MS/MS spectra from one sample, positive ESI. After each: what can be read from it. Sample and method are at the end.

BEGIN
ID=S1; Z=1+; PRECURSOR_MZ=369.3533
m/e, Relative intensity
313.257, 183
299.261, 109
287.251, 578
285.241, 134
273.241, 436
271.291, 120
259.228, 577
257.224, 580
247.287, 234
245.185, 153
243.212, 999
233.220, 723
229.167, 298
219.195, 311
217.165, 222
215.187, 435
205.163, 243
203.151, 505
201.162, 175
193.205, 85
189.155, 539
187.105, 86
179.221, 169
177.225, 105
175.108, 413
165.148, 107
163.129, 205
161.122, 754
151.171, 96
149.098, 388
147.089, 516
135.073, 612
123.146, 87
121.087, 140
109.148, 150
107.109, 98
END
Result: Best ion formula, uncertain: C27H45+. Much of the strong signal is not assigned to this ion. RT 29.1 min.

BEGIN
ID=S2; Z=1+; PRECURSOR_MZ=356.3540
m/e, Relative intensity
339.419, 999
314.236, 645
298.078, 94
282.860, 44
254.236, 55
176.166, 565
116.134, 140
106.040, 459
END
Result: Ion formula C22H46NO2+; adduct and structure open. Much of the strong signal is not assigned to this ion. RT 29.1 min.

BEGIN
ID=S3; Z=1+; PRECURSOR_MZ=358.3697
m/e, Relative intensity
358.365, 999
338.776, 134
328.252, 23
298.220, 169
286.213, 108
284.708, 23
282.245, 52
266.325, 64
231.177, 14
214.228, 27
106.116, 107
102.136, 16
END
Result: Best ion formula, uncertain: C22H48NO2+. RT 29.1 min.

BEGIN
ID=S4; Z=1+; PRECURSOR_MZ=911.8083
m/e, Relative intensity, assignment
911.809, 999, C57H108NaO6+ (precursor)
656.571, 20, 
655.567, 50, C41H76NaO4+
634.589, 19, 
633.585, 49, 
630.555, 18, 
629.552, 50, 
628.540, 51, 
627.536, 151, C39H72NaO4+
608.573, 22, 
607.570, 60, 
606.557, 50, 
605.554, 147, 
602.525, 11, 
601.520, 29, 
600.508, 9, 
599.505, 25, C37H68NaO4+
580.542, 12, 
579.538, 34, C37H71O4+
578.526, 8, 
577.523, 26, C37H69O4+
573.488, 8, C35H66NaO4+
551.507, 7, C35H67O4+
267.270, 11, C18H35O+
265.254, 11, C18H33O+
239.239, 9, C16H31O+
123.120, 9, 
109.104, 11, 
97.104, 10, 
95.088, 14, 
END
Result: C57H108NaO6+; most likely C57H108O6 as [M+Na]+. No structure assigned. Class: Glycerolipids. (p = 0.87). RT 29.1 min.

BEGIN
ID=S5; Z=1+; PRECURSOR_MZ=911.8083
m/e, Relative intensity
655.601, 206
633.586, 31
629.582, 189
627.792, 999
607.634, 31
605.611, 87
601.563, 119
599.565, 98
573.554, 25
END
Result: Ion formula C57H108NaO6+; adduct and structure open. A better scan would help confirm this. RT 29.2 min.

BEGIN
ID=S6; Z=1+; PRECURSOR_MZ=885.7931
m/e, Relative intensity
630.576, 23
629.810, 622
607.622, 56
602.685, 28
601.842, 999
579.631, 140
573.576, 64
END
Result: Ion formula C55H106NaO6+; adduct and structure open. A better scan would help confirm this. Much of the strong signal is not assigned to this ion. RT 29.2 min.

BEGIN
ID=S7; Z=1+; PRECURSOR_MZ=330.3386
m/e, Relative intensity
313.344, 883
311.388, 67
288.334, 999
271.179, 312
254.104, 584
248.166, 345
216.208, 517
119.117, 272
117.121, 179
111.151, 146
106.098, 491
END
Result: Best ion formula, uncertain: C20H44NO2+. Much of the strong signal is not assigned to this ion. RT 29.2 min.

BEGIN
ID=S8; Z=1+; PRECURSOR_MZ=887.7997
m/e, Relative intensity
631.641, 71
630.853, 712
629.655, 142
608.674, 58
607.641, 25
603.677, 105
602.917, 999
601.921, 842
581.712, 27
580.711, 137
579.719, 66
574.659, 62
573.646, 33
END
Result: Ion formula C55H106NaO6+; adduct and structure open. What was isolated is the M+2 isotope of that ion. RT 29.2 min.

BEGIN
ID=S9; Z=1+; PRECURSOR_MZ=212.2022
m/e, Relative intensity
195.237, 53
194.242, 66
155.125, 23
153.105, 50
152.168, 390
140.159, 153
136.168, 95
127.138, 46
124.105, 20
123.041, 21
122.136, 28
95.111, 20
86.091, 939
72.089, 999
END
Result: Best ion formula, uncertain: C13H26NO+. Much of the strong signal is not assigned to this ion. RT 29.2 min.

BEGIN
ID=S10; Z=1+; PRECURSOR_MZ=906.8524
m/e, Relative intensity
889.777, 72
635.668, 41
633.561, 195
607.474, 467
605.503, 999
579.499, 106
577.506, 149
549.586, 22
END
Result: Ion formula C57H112NO6+; adduct and structure open. A better scan would help confirm this. Much of the strong signal is not assigned to this ion. RT 29.3 min.

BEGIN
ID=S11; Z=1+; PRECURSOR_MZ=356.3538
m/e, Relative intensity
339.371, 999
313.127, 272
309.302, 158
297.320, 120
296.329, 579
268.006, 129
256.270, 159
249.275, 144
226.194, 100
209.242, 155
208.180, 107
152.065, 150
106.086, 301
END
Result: Best ion formula, uncertain: C22H46NO2+. Much of the strong signal is not assigned to this ion. RT 29.3 min.

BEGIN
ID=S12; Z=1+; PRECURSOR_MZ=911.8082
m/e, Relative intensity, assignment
911.808, 999, C57H108NaO6+ (precursor)
657.582, 13, C41H78NaO4+
655.567, 43, C41H76NaO4+
635.604, 10, 
633.586, 44, C41H77O4+
629.553, 49, 
627.536, 119, C39H72NaO4+
607.570, 54, C39H75O4+
605.553, 127, 
601.517, 10, 
599.503, 26, C37H68NaO4+
579.538, 13, 
577.524, 27, C37H69O4+
571.476, 12, 
267.270, 9, C18H35O+
265.254, 9, C18H33O+
239.239, 7, C16H31O+
109.102, 12, C8H13+
97.102, 13, C7H13+
95.086, 13, C7H11+
END
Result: C57H108NaO6+; most likely C57H108O6 as [M+Na]+. No structure assigned. Class: Glycerolipids. (p = 0.84). RT 29.3 min.

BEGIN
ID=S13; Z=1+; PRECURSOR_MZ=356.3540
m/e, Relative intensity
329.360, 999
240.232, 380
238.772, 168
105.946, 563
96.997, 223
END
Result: Ion formula C22H46NO2+; adduct and structure open. Much of the strong signal is not assigned to this ion. RT 29.4 min.

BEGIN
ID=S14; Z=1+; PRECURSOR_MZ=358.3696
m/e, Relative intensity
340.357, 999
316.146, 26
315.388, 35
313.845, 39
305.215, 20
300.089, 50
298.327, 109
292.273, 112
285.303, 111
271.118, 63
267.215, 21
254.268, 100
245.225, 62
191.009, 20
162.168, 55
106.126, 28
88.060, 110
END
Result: Best ion formula, uncertain: C22H48NO2+. RT 29.4 min.

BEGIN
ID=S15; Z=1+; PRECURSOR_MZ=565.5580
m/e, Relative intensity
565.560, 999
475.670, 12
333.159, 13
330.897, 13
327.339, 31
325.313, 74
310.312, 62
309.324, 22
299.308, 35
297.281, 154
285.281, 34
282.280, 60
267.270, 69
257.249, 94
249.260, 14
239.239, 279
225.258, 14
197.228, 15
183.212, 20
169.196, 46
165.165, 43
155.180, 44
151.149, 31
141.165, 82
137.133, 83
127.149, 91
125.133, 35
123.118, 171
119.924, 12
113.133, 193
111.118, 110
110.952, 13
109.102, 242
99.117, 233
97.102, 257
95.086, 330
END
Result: Tentative formulas, best first: C37H73O3+, score 0.88. The first would be C37H72O3 as [M+H]+. If C37H73O3+: fragment formulas: 325.313 C21H41O2+, 297.281 C19H37O2+, 285.281 C18H37O2+, 267.270 C18H35O+, 257.249 C16H33O2+, 239.239 C16H31O+, 225.258 C16H33+, 197.228 C14H29+, 183.212 C13H27+, 169.196 C12H25+, 165.165 C12H21+, 155.180 C11H23+, 151.149 C11H19+, 141.165 C10H21+, 137.133 C10H17+, 127.149 C9H19+, 125.133 C9H17+, 123.118 C9H15+, 113.133 C8H17+, 111.118 C8H15+, 109.102 C8H13+, 99.117 C7H15+, 97.102 C7H13+, 95.086 C7H11+. RT 29.5 min.

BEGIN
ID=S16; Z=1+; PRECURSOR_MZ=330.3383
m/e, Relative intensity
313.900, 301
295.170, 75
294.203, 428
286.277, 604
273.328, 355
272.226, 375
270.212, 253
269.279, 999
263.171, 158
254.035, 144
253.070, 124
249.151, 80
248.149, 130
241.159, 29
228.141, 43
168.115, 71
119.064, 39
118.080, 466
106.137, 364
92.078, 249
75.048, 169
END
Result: Best ion formula, uncertain: C20H44NO2+. Much of the strong signal is not assigned to this ion. RT 29.5 min.

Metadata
Organism: Homo sapiens
Mass spectrometer: LTQ Orbitrap Velos
Treatment: viral protein NSP7 plasmid
Strain: HEK293T
Material: cells
Time: 48 h
Dataset: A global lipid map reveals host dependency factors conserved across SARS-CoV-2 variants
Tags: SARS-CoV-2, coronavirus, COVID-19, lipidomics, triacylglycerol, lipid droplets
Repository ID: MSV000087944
